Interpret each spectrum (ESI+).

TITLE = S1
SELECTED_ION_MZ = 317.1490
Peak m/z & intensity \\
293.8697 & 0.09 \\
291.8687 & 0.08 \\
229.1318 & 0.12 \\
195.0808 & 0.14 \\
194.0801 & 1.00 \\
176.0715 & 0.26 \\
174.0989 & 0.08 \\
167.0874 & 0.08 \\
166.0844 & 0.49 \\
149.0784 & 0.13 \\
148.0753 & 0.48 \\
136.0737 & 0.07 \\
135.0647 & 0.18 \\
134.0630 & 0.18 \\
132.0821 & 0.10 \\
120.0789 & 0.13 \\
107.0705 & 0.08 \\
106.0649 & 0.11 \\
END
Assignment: Small ions: 107.0705 C4H11O3+, 106.0649 C7H8N+. Observed at 3.6 min.

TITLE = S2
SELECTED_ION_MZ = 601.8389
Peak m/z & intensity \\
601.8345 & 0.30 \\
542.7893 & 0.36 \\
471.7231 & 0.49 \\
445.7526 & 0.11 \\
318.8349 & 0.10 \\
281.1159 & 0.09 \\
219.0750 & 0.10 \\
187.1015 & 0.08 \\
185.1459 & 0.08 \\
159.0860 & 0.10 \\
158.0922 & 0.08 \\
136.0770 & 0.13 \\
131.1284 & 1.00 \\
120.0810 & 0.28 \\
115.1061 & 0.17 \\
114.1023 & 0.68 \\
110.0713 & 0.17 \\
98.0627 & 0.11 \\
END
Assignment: Small ions: 158.0922 C6H12N3O2+, 120.0810 C8H10N+, 114.1023 C5H12N3+, 110.0713 C5H8N3+. Possible markers: 120.0810 (phenylalanine immonium), 110.0713 (histidine immonium). Observed at 4.0 min.

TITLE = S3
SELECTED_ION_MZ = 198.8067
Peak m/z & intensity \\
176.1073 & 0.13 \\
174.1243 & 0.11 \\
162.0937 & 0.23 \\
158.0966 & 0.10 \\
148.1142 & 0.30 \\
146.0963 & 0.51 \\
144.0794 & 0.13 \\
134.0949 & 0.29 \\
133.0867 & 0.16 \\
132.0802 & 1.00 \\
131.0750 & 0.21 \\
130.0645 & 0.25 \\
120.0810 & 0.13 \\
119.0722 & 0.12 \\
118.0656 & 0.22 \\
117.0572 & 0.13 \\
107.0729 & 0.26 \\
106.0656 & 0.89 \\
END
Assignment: No confident match or formula. Observed at 3.7 min.

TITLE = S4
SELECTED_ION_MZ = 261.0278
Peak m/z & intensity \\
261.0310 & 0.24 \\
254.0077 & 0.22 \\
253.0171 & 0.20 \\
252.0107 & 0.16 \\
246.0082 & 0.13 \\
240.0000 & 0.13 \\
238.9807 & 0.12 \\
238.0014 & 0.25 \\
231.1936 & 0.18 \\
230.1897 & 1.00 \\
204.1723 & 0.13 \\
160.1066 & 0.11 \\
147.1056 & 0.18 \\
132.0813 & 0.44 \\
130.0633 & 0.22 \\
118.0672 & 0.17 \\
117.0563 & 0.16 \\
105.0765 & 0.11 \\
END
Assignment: No annotation. Observed at 4.1 min.

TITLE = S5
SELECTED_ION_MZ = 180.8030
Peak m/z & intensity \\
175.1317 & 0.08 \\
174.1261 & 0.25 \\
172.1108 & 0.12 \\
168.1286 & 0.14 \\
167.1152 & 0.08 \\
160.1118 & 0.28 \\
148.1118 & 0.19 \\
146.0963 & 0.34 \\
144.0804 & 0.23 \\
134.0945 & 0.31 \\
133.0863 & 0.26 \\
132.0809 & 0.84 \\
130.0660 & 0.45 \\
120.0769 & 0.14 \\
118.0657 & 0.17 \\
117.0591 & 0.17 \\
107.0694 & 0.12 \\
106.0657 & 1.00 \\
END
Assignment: Unassigned. Observed at 3.7 min.

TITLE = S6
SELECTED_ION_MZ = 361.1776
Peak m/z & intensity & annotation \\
281.1961 & 0.05 &  \\
230.1883 & 0.10 &  \\
217.1069 & 0.05 & C10H17O5+ \\
216.1133 & 0.11 &  \\
215.1092 & 0.62 & C11H19O2S+ \\
197.1040 & 0.04 &  \\
186.1306 & 0.15 & C10H20NS+ \\
181.1205 & 0.14 &  \\
170.1060 & 0.08 &  \\
169.1040 & 1.00 & C10H17S+ \\
157.1048 & 0.09 & C9H17S+ \\
137.1319 & 0.05 & C10H17+ \\
135.1174 & 0.12 & C10H15+ \\
134.0979 & 0.05 &  \\
130.0511 & 0.10 &  \\
127.0591 & 0.06 &  \\
113.0420 & 0.10 & C6H9S+ \\
95.0818 & 0.06 &  \\
END
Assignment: Tentative composition C16H29N2O5S+. Observed at 3.7 min.

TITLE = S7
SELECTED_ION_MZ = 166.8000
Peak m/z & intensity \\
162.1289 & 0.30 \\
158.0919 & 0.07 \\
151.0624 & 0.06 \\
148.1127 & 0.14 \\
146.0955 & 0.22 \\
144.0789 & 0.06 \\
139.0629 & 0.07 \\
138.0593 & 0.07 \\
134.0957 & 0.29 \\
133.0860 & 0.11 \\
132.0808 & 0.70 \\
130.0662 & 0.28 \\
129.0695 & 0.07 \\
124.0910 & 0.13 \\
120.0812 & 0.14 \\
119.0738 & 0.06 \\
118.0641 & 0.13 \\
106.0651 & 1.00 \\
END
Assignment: Unassigned. Observed at 4.0 min.

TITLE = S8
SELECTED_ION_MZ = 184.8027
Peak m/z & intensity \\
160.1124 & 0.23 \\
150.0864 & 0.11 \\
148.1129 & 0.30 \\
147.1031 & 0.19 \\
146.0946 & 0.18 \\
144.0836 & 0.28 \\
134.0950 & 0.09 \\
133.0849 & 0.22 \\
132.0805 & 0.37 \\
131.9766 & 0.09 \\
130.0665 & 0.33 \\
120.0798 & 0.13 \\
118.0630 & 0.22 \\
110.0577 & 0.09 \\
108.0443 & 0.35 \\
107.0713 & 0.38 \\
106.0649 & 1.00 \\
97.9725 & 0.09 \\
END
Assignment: No confident match or formula. Observed at 3.8 min.

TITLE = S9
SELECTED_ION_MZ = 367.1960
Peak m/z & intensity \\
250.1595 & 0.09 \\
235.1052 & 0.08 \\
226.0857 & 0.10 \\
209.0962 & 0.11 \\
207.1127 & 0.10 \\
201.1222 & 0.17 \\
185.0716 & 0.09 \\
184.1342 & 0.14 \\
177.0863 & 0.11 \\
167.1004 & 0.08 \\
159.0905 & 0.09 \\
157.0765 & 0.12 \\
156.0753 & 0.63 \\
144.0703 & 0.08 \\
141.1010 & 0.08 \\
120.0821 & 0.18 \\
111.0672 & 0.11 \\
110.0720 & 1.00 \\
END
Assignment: Not annotated. Observed at 3.3 min.

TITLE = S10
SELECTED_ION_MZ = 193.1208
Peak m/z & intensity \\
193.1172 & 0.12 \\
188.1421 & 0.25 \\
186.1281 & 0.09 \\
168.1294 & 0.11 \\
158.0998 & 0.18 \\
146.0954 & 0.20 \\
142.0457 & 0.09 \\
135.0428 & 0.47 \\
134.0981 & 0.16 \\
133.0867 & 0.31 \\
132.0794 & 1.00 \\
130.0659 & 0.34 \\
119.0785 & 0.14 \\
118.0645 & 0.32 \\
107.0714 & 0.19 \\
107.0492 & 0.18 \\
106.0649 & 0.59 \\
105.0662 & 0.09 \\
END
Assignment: Small ions: 107.0492 C7H7O+. Observed at 3.8 min.

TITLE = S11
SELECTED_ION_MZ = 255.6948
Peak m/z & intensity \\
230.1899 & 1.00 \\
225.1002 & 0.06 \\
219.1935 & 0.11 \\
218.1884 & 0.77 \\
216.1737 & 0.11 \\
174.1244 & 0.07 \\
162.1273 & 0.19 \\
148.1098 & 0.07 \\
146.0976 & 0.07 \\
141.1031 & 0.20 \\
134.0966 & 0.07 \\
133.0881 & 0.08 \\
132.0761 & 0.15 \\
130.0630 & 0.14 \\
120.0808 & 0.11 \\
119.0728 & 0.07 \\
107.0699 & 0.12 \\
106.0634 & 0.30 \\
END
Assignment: Not annotated. Observed at 4.1 min.

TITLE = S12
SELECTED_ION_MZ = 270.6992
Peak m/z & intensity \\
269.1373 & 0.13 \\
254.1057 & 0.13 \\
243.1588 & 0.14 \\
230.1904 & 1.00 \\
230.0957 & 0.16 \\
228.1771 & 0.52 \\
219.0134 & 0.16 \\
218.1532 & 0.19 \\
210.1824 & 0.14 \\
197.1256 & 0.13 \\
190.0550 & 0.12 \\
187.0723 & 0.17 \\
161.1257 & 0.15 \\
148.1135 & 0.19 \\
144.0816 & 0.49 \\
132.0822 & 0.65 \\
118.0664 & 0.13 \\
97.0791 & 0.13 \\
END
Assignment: Unknown. Observed at 3.8 min.

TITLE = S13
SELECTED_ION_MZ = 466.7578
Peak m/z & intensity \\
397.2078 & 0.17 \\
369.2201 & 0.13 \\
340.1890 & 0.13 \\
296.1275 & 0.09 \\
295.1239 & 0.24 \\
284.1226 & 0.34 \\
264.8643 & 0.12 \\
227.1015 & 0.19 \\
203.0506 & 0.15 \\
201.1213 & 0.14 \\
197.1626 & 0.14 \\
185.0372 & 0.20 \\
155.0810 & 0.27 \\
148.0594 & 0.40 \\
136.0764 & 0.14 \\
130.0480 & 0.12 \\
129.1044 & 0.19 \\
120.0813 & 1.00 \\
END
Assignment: Small ions: 136.0764 C8H10NO+, 120.0813 C8H10N+. Possible markers: 120.0813 (phenylalanine immonium). Observed at 3.3 min.

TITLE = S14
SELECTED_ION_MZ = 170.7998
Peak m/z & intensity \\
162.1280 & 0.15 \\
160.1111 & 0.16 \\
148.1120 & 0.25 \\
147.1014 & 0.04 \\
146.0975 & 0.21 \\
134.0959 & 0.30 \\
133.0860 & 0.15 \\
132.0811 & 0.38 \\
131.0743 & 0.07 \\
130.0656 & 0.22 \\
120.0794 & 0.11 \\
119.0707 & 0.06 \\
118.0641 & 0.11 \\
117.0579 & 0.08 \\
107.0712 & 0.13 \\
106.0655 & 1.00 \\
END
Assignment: No annotation. Observed at 4.0 min.

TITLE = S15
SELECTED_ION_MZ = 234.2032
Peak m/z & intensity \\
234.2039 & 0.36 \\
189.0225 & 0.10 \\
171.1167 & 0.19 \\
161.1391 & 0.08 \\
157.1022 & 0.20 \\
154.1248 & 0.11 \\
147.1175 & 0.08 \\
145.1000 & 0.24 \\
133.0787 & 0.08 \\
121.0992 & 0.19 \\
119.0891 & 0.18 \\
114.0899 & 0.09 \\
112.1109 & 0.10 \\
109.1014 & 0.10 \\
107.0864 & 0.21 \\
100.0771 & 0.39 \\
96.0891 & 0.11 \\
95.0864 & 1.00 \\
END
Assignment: Unknown. Observed at 4.0 min.

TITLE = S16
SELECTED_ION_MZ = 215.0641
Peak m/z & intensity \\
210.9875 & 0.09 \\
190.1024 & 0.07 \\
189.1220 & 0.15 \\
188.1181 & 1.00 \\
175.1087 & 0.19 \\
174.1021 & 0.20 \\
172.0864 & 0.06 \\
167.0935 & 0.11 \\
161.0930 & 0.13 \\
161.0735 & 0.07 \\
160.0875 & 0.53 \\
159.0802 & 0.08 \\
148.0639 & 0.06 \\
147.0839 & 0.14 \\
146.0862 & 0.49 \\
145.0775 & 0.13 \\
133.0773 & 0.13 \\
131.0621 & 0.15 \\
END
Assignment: No confident match or formula. Observed at 3.6 min.

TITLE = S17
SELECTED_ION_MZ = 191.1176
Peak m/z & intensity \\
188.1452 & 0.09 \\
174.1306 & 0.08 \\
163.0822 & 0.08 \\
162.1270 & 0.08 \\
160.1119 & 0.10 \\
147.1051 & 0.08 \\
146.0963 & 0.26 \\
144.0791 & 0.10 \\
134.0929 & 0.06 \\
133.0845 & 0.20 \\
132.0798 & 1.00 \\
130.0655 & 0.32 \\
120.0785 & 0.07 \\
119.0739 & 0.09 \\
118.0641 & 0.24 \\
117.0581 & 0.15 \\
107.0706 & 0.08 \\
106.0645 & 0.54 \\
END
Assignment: Neutral losses: CH3NO to 146.0963. Small ions: 160.1119 C11H14N+, 146.0963 C10H12N+, 130.0655 C9H8N+. Possible markers: 130.0655 (indole methylene). Observed at 3.9 min.

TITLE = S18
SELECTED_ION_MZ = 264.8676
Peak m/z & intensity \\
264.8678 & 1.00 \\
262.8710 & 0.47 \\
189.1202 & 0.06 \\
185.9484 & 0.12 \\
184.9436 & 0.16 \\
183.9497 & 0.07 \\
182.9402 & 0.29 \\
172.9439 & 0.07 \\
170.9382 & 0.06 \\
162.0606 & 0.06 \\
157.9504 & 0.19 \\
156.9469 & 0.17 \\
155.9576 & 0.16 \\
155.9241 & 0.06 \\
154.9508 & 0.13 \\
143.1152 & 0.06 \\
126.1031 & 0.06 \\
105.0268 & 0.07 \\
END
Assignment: Likely inorganic or metal-containing ion. A better scan would help confirm this. Observed at 3.4 min.

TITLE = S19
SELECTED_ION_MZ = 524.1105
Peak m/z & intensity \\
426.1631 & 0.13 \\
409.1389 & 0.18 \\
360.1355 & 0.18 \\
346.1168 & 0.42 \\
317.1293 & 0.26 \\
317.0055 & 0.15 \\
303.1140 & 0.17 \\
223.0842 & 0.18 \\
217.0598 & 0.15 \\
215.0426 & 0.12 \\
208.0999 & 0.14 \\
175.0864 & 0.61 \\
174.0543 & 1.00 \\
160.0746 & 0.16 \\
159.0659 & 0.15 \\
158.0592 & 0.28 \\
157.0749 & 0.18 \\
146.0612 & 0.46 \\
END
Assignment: Not annotated. Observed at 3.7 min.

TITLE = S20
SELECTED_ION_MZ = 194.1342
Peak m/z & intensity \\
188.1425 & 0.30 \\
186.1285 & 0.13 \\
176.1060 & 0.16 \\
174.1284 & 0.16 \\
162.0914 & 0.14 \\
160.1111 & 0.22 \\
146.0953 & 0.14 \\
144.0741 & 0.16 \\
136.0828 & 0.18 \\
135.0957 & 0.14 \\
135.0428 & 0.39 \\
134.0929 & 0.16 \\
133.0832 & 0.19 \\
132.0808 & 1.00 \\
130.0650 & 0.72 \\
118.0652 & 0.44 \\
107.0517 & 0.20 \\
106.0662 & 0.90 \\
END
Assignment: Neutral losses: HF to 174.1284. Small ions: 174.1284 C12H16N+. Observed at 3.6 min.

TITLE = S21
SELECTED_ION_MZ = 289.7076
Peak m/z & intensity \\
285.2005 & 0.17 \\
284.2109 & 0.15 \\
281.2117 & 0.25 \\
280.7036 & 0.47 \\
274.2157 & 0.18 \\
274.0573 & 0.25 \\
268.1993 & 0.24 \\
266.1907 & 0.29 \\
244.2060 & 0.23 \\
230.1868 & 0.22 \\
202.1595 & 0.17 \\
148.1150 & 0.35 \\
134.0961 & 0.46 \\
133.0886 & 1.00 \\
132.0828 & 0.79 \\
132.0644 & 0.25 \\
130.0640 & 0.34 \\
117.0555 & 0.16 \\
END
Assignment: Unassigned. Observed at 3.9 min.

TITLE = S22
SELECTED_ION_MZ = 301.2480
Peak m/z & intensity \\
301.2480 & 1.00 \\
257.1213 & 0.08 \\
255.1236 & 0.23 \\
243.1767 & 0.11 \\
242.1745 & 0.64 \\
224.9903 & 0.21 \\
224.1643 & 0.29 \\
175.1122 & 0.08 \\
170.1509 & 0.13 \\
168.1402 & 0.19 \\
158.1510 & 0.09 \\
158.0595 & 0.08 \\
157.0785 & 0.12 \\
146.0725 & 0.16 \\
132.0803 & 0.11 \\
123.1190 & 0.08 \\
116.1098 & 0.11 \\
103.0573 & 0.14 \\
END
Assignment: Neutral losses: C3H9N to 242.1745. Observed at 3.6 min.

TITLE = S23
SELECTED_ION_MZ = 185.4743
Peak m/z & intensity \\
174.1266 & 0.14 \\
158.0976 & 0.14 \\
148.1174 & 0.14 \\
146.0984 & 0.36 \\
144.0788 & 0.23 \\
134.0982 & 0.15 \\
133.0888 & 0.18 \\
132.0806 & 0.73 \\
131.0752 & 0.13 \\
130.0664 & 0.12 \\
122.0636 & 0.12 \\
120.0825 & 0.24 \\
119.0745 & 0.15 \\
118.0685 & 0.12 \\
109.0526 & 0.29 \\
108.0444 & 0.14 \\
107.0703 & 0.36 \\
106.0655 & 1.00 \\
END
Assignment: Unassigned. Observed at 3.8 min.

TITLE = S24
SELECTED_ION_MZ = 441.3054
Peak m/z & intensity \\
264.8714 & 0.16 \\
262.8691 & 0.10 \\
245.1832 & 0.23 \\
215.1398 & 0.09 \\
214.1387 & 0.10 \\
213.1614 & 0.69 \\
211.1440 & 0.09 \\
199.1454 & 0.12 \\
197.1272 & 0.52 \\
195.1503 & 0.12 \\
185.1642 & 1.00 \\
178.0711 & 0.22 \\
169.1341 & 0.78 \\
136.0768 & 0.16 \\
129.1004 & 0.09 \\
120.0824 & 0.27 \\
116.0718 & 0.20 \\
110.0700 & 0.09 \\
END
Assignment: Small ions: 169.1341 C9H17N2O+. Observed at 3.3 min.

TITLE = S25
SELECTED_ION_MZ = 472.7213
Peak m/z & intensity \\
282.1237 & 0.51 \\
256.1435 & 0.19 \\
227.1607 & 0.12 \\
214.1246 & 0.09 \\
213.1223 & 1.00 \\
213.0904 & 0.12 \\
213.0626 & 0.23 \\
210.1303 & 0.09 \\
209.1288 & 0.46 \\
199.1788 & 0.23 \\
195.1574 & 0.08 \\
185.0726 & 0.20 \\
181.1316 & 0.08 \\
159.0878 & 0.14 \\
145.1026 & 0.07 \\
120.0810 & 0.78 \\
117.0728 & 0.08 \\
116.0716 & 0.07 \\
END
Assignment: Small ions: 120.0810 C8H10N+. Possible markers: 120.0810 (phenylalanine immonium). Observed at 3.8 min.

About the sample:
Source given for the study: Coral
MS platform: Q Exactive
Title: Coral Organelles
Accession: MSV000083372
